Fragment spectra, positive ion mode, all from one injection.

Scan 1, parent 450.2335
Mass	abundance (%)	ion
155.070	100.00	C8H11O3+
433.207	91.70	C20H33O10+ (loss of NH3)
173.081	20.32	C8H13O4+
217.107	17.81	C10H17O5+
111.044	12.32	C6H7O2+
389.181	11.80	C18H29O9+ (loss of C2H7NO)
83.049	4.94	C5H7O+
127.075	3.29
345.155	2.50
261.134	2.49
199.096	2.11
Identity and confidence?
Likely 1,4,7,14,17,20-hexaoxacyclohexacosane-8,13,21,26-tetrone, O=C1CCCCC(=O)OCCOCCOC(=O)CCCCC(=O)OCCOCCO1 (C20H32O10, [M+NH4]+). Likely class: Carboxylic acids and derivatives. Retention time: 7.6 min.
Ranked candidates for C20H32O10 [M+NH4]+: 1,4,7,14,17,20-hexaoxacyclohexacosane-8,13,21,26-tetrone, O=C1CCCCC(=O)OCCOCCOC(=O)CCCCC(=O)OCCOCCO1 73%; something else 27%

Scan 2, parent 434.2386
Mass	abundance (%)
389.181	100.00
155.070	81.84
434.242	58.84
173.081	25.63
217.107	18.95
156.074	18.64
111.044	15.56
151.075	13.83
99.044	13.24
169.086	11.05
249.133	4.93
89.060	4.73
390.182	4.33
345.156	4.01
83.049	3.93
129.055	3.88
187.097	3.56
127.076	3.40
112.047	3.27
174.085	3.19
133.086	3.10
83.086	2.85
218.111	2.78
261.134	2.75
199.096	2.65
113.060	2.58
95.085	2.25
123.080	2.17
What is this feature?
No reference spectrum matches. Tentative formulas, best first: C20H36NO9+ (86% of fragment height). If C20H36NO9+: fragment formulas: 389.181 C18H29O9+, 345.156 C16H25O8+, 249.133 C11H21O6+, 217.107 C10H17O5+, 173.081 C8H13O4+, 169.086 C9H13O3+, 155.070 C8H11O3+, 151.075 C9H11O2+, 111.044 C6H7O2+, 99.044 C5H7O2+, 89.060 C4H9O2+. Neutral losses: C2H7N to 389.181. Retention time: 7.6 min.

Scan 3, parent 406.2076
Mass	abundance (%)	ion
389.181	100.00	C18H29O9+ (loss of NH3)
155.070	83.64	C8H11O3+
173.081	28.42	C8H13O4+
217.107	17.43	C10H17O5+
111.044	10.45	C6H7O2+
345.155	7.31	C16H25O8+ (loss of C2H7NO)
83.049	4.50	C5H7O+
261.133	3.99
129.055	3.17
115.075	2.76
127.075	2.47
89.060	2.18
199.096	2.01
Annotation?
[M+NH4]+ of C18H28O9; best candidate, uncertain: 1,4,7,14,17-pentaoxacyclotricosane-8,13,18,23-tetrone, O=C1CCCCC(=O)OCCOC(=O)CCCCC(=O)OCCOCCO1. Likely class: Carboxylic acids and derivatives. Retention time: 7.7 min.
Ranked candidates for C18H28O9 [M+NH4]+: 1,4,7,14,17-pentaoxacyclotricosane-8,13,18,23-tetrone, O=C1CCCCC(=O)OCCOC(=O)CCCCC(=O)OCCOCCO1 64%; something else 36%

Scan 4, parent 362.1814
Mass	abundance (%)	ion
345.155	100.00	C16H25O8+ (loss of NH3)
155.070	50.44	C8H11O3+
173.081	38.67	C8H13O4+
217.107	22.13	C10H17O5+
111.044	7.09	C6H7O2+
83.049	3.38
129.055	2.39
127.075	2.38
What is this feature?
[M+NH4]+ of C16H24O8; best candidate, uncertain: 1,4,11,14-tetraoxacycloicosane-5,10,15,20-tetrone, O=C1CCCCC(=O)OCCOC(=O)CCCCC(=O)OCCO1. Likely class: Carboxylic acids and derivatives. Retention time: 7.7 min.
Ranked candidates for C16H24O8 [M+NH4]+: 1,4,11,14-tetraoxacycloicosane-5,10,15,20-tetrone, O=C1CCCCC(=O)OCCOC(=O)CCCCC(=O)OCCO1 54%; 1,6,11,16-tetraoxacycloicosane-2,5,12,15-tetrone, O=C1CCC(=O)OCCCCOC(=O)CCC(=O)OCCCCO1 3%; something else 43%

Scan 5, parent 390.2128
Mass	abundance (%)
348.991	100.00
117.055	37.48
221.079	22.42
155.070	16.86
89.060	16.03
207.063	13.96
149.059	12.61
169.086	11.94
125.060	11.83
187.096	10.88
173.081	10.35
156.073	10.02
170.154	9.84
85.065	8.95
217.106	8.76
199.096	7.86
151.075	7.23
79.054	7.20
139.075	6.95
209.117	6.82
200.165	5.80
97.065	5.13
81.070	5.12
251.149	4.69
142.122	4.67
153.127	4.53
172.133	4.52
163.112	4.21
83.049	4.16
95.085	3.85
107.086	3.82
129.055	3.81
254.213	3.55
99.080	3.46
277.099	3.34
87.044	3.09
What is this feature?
Ion formula probably C18H32NO8+. Much of the strong signal is not assigned to this ion. Retention time: 7.8 min.

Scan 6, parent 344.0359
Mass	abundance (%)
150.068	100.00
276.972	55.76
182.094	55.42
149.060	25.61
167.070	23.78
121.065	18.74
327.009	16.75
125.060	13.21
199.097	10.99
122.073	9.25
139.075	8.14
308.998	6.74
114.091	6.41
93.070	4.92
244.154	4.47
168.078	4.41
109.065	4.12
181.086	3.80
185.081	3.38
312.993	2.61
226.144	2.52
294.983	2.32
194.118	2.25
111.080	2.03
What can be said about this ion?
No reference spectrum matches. Tentative formulas, best first: C14H15ClNO5S+ (97% of fragment height). Neutral losses: NH3 to 327.009. By mass alone: 125.060 C7H9O2+, 121.065 C8H9O+, 114.091 C6H12NO+. Retention time: 7.8 min.

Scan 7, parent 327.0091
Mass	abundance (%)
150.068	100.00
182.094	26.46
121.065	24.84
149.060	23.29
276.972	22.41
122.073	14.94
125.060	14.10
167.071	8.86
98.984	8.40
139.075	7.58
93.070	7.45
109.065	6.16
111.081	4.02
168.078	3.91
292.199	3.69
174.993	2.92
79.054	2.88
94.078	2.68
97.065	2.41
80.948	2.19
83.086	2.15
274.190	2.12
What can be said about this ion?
Ion formula probably C9H19Cl3O4P+. The call may need more than this one scan. Retention time: 7.9 min.

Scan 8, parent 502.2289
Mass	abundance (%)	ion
187.097	100.00	C9H15O4+
149.024	71.92	C8H5O3+
155.070	29.47	C8H11O3+
89.060	17.65	C4H9O2+
231.123	15.88	C11H19O5+
111.044	10.23	C6H7O2+
143.071	5.47	C7H11O3+
115.075	4.14	C6H11O2+
129.055	3.89
237.076	3.82
161.081	3.62
217.108	2.90
99.081	2.84
83.049	2.69
What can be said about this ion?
Ion C23H36NO11+, likely [M+NH4]+ of C23H32O11; structure open. Retention time: 7.9 min.

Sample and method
Source given for the study: environmental samples
Acquired on: Q Exactive
Setting: coral reef
Material: reef water dissolved organic matter
Dataset: Moorea2021 Diel PearlJam Recharge
Keywords: Coral reefs, DOM
